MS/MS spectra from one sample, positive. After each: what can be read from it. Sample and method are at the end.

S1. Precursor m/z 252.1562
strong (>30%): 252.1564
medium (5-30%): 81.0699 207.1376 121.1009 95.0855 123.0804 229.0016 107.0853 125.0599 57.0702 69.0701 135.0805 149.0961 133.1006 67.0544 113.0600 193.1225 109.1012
Ion formula probably C12H23NNaO3+. This ion alone may not settle the call. Confidence 0.69. Observed at 130 s.
Fragment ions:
- m/z 252.1564 C12H23NNaO3+ precursor
- m/z 193.1225 C12H17O2+
- m/z 149.0961 C10H13O+
- m/z 135.0805 C9H11O+
- m/z 133.1006 C10H13+
- m/z 125.0599 C7H9O2+
- m/z 123.0804 C8H11O+
- m/z 121.1009 C9H13+
- m/z 113.0600 C6H9O2+
- m/z 109.1012 C8H13+
- m/z 107.0853 C8H11+
- m/z 95.0855 C7H11+
- m/z 81.0699 C6H9+
- m/z 69.0701 C5H9+
- m/z 67.0544 C5H7+
- m/z 57.0702 C4H9+

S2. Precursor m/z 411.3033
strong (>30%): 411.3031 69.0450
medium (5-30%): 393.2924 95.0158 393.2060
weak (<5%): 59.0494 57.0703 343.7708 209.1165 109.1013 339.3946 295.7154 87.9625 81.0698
Candidate ion formulas, none certain: C23H43N2O2S+, score 0.46. Precursor loses H2O to 393.2924. Small ions: 109.1013 C8H13+, 81.0698 C6H9+, 69.0450 C3H5N2+, 59.0494 C3H7O+, 57.0703 C4H9+. Observed at 137 s.

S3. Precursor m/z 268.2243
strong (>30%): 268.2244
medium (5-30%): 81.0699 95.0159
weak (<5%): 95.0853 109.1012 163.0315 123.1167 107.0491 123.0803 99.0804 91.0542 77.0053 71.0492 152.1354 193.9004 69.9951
The ion is C14H31NNaO2+. This ion alone may not settle the call. Observed at 132 s.

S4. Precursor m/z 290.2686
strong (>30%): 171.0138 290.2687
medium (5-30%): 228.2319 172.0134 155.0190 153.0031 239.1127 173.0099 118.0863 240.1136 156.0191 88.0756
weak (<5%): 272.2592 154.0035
The ion is C16H36NO3+. A better scan would help confirm this. Much of the strong signal is not assigned to this ion. Observed at 132 s.

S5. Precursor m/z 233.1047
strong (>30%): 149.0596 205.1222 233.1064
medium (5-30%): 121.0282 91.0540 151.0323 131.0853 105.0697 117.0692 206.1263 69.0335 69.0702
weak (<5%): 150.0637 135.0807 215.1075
Small ions: 131.0853 C10H11+, 117.0692 C9H9+, 105.0697 C8H9+, 91.0540 C7H7+, 69.0702 C5H9+, 69.0335 C4H5O+. Observed at 135 s.

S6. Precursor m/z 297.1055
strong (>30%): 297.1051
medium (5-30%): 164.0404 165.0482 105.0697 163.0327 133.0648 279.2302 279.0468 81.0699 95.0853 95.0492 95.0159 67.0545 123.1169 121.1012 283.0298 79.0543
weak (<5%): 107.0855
Likely formula C17H16N2OS ([M+H]+, ion C17H17N2OS+). A better scan would help confirm this. Confidence 0.77. Observed at 128 s.
Chance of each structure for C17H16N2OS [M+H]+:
- 0.08 Cc1nc2ccc(NC3CCc4c(O)cccc43)cc2s1
- 0.03 Cc1cccc2[nH]c(=S)n(C3CCOc4ccccc43)c12
- 0.89 something else
Fragment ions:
- m/z 297.1051 C17H17N2OS+ precursor
- m/z 165.0482 C8H9N2S+
- m/z 164.0404 C8H8N2S+•
- m/z 163.0327 C8H7N2S+
- m/z 133.0648 C9H9O+
- m/z 121.1012 C9H13+
- m/z 107.0855 C8H11+
- m/z 105.0697 C8H9+
- m/z 95.0853 C7H11+
- m/z 95.0492 C6H7O+
- m/z 81.0699 C6H9+
- m/z 79.0543 C6H7+
- m/z 67.0545 C5H7+

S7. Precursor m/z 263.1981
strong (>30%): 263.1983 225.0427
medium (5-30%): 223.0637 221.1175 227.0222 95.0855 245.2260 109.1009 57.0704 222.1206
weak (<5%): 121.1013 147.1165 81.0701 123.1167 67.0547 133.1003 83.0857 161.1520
Small ions: 123.1167 C9H15+, 109.1009 C8H13+, 95.0855 C7H11+, 83.0857 C6H11+, 81.0701 C6H9+, 67.0547 C5H7+, 57.0704 C4H9+. Observed at 154 s.

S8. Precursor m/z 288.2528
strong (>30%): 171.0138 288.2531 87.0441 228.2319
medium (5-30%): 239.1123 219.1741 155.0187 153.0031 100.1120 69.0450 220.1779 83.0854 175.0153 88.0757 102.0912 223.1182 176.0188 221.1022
Likely formula C16H33NO3 ([M+H]+, ion C16H34NO3+). Observed at 135 s.

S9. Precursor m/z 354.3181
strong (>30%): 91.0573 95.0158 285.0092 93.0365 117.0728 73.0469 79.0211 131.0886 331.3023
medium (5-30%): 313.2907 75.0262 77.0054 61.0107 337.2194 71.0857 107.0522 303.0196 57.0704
Small ions: 71.0857 C5H11+, 57.0704 C4H9+. Observed at 145 s.

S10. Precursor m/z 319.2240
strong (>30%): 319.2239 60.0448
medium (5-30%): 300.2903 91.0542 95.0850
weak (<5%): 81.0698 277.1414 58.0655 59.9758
Small ions: 95.0850 C7H11+, 91.0542 C7H7+, 81.0698 C6H9+, 60.0448 C2H6NO+, 58.0655 C3H8N+. Often a marker: 91.0542 (benzyl or tropylium); isomers are possible. Observed at 135 s.

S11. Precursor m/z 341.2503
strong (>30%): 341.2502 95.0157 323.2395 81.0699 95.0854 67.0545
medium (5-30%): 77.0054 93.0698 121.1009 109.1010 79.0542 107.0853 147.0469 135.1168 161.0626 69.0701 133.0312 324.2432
Candidate ion formulas, none certain: C20H37O2S+, score 0.83. Assuming C20H37O2S+: peaks explained: 323.2395 C20H35OS+, 161.0626 C7H13O2S+, 147.0469 C6H11O2S+, 135.1168 C10H15+, 133.0312 C5H9O2S+, 121.1009 C9H13+, 109.1010 C8H13+, 107.0853 C8H11+, 95.0854 C7H11+, 95.0157 C2H7O2S+, 93.0698 C7H9+, 81.0699 C6H9+, 79.0542 C6H7+, 77.0054 C2H5OS+, 69.0701 C5H9+, 67.0545 C5H7+. Precursor loses H2O to 323.2395. Observed at 144 s.

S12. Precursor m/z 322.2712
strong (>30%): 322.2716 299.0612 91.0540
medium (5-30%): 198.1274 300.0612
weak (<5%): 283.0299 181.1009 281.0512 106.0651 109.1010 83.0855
Small ions: 109.1010 C8H13+, 106.0651 C7H8N+, 91.0540 C7H7+. Often a marker: 91.0540 (benzyl or tropylium); isomers are possible. Observed at 153 s.

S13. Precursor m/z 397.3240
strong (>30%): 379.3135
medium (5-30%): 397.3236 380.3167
Candidate ion formulas, none certain: C23H45N2OS+, score 0.34. Precursor loses H2O to 379.3135. Observed at 150 s.

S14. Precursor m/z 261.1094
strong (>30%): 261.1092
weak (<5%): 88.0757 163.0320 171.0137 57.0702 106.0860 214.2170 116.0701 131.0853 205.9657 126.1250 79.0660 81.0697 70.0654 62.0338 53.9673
Small ions: 131.0853 C10H11+, 116.0701 C5H10NO2+, 106.0860 C4H12NO2+, 88.0757 C4H10NO+, 81.0697 C6H9+, 70.0654 C4H8N+, 57.0702 C4H9+. Often a marker: 70.0654 (proline immonium); isomers are possible. Observed at 134 s.

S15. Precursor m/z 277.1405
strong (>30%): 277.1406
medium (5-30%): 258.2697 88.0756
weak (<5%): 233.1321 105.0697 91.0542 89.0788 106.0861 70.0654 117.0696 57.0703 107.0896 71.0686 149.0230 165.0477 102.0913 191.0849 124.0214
Small ions: 106.0861 C4H12NO2+, 105.0697 C8H9+, 102.0913 C5H12NO+, 91.0542 C7H7+, 88.0756 C4H10NO+, 70.0654 C4H8N+, 57.0703 C4H9+. Often a marker: 91.0542 (benzyl or tropylium), 70.0654 (proline immonium); isomers are possible. Observed at 138 s.

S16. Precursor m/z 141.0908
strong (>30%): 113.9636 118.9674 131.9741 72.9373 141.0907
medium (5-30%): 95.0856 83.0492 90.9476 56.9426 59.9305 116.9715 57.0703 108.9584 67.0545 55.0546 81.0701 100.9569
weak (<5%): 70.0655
Likely formula C8H12O2 ([M+H]+, ion C8H13O2+). Much of the strong signal is not assigned to this ion. Observed at 151 s.

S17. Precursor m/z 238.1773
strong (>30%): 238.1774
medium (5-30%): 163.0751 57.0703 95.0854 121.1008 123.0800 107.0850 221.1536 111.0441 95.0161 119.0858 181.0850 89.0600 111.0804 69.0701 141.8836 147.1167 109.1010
The ion is C12H25NNaO2+. This ion alone may not settle the call. Confidence 0.95. Observed at 131 s.
Fragment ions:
- m/z 238.1774 C12H25NNaO2+ precursor
- m/z 147.1167 C11H15+
- m/z 123.0800 C8H11O+
- m/z 121.1008 C9H13+
- m/z 119.0858 C9H11+
- m/z 111.0804 C7H11O+
- m/z 109.1010 C8H13+
- m/z 107.0850 C8H11+
- m/z 95.0854 C7H11+
- m/z 69.0701 C5H9+
- m/z 57.0703 C4H9+

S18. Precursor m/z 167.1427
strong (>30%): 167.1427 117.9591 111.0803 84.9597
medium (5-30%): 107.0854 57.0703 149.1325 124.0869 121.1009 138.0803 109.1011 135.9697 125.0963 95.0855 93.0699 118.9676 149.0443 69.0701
Ion formula probably C11H19O+. Confidence 0.86. Observed at 141 s.
Fragment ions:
- m/z 167.1427 C11H19O+ precursor
- m/z 149.1325 C11H17+
- m/z 125.0963 C8H13O+
- m/z 121.1009 C9H13+
- m/z 111.0803 C7H11O+
- m/z 109.1011 C8H13+
- m/z 107.0854 C8H11+
- m/z 95.0855 C7H11+
- m/z 93.0699 C7H9+
- m/z 69.0701 C5H9+
- m/z 57.0703 C4H9+

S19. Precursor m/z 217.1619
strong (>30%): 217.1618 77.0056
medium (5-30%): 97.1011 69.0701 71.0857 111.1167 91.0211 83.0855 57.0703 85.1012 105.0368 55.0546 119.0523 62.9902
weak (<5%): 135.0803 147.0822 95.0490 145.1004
Likely formula C12H24OS ([M+H]+, ion C12H25OS+). Confidence 0.83. Observed at 144 s.
Fragment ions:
- m/z 217.1618 C12H25OS+ precursor
- m/z 119.0523 C5H11OS+
- m/z 111.1167 C8H15+
- m/z 105.0368 C4H9OS+
- m/z 97.1011 C7H13+
- m/z 91.0211 C3H7OS+
- m/z 85.1012 C6H13+
- m/z 83.0855 C6H11+
- m/z 77.0056 C2H5OS+
- m/z 71.0857 C5H11+
- m/z 69.0701 C5H9+
- m/z 62.9902 CH3OS+
- m/z 57.0703 C4H9+
- m/z 55.0546 C4H7+

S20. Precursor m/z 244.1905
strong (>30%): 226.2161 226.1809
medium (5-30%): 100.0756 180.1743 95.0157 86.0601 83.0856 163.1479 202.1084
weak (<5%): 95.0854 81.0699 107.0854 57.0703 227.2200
Likely formula C13H25NO3 ([M+H]+, ion C13H26NO3+). Observed at 134 s.

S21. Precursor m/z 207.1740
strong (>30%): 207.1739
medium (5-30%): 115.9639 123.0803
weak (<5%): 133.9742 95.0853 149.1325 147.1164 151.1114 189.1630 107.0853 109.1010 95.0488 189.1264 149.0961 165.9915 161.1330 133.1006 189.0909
Likely formula C14H22O ([M+H]+, ion C14H23O+). Confidence 0.83. Observed at 136 s.
Fragment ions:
- m/z 207.1739 C14H23O+ precursor
- m/z 189.1630 C14H21+
- m/z 161.1330 C12H17+
- m/z 151.1114 C10H15O+
- m/z 149.1325 C11H17+
- m/z 149.0961 C10H13O+
- m/z 147.1164 C11H15+
- m/z 133.1006 C10H13+
- m/z 123.0803 C8H11O+
- m/z 109.1010 C8H13+
- m/z 107.0853 C8H11+
- m/z 95.0853 C7H11+
- m/z 95.0488 C6H7O+

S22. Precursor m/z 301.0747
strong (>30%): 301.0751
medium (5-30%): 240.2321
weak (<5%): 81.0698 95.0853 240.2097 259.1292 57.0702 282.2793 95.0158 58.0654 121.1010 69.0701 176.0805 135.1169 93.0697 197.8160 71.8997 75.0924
Ion formula probably C18H15NaOP+. This ion alone may not settle the call. Observed at 140 s.

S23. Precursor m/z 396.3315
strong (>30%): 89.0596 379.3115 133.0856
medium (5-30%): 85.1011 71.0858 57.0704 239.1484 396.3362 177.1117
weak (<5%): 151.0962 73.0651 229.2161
Tentatively 2-[2-[2-[2-(2-decoxyethoxy)ethoxy]ethoxy]ethoxy]ethanol, CCCCCCCCCCOCCOCCOCCOCCOCCO or a related isomer (C20H42O6, [M+NH4]+). Class: Organooxygen compounds. Confidence 0.52. Observed at 155 s.
Chance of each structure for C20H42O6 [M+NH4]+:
- 0.52 2-[2-[2-[2-(2-decoxyethoxy)ethoxy]ethoxy]ethoxy]ethanol, CCCCCCCCCCOCCOCCOCCOCCOCCO
- 0.06 CCCCC(C)CCCCOCCOCCOCCOCCOCCO
- 0.05 CCCCCCC(C)CCOCCOCCOCCOCCOCCO
- 0.04 CC(C)CCCCCCCOCCOCCOCCOCCOCCO
- 0.04 CCCCCC(C)CCCOCCOCCOCCOCCOCCO
- 0.29 something else
Fragment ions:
- m/z 396.3362 C20H46NO6+ precursor
- m/z 239.1484 C10H23O6+
- m/z 177.1117 C8H17O4+
- m/z 151.0962 C6H15O4+
- m/z 133.0856 C6H13O3+
- m/z 89.0596 C4H9O2+
- m/z 85.1011 C6H13+
- m/z 73.0651 C4H9O+
- m/z 71.0858 C5H11+
- m/z 57.0704 C4H9+

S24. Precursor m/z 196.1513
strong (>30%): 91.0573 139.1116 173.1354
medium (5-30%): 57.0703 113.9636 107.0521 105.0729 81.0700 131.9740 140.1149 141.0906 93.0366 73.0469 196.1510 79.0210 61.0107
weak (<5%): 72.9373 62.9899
No annotation. Observed at 152 s.

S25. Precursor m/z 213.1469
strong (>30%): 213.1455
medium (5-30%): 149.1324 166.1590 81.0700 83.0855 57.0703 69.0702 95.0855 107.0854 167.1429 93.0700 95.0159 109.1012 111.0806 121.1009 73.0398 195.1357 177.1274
Precursor loses H2O to 195.1357. Small ions: 167.1429 C11H19O+, 149.1324 C11H17+, 121.1009 C9H13+, 111.0806 C7H11O+, 109.1012 C8H13+, 107.0854 C8H11+, 95.0855 C7H11+, 93.0700 C7H9+, 83.0855 C6H11+, 81.0700 C6H9+, 69.0702 C5H9+, 57.0703 C4H9+. Observed at 129 s.

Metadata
Mass spectrometer: Q Exactive
Study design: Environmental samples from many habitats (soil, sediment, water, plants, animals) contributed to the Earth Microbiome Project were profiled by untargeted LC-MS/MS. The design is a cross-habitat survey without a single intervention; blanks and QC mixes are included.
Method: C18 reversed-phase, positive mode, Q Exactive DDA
Run type: blank
Data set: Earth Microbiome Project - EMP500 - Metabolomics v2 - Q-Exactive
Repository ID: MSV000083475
